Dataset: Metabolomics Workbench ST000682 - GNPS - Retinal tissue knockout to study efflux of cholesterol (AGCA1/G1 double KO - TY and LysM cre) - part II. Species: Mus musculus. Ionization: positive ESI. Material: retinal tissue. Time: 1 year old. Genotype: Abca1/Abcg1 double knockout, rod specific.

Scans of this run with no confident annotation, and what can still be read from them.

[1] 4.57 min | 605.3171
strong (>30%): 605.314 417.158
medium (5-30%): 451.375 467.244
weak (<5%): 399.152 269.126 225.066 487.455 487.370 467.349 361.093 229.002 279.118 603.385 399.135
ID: Tentative composition C33H51O6P2+. A better scan would help confirm this.

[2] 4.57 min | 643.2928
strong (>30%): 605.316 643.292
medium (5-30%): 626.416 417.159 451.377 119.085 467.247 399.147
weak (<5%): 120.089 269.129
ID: Tentative composition C33H50NaO7P2+. A better scan would help confirm this. Some main peaks are unassigned, so the spectrum may be mixed.

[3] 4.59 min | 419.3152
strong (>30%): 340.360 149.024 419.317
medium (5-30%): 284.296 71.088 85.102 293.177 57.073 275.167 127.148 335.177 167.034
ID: Likely formula C26H42O4 ([M+H]+, ion C26H43O4+). Some main peaks are unassigned, so the spectrum may be mixed.
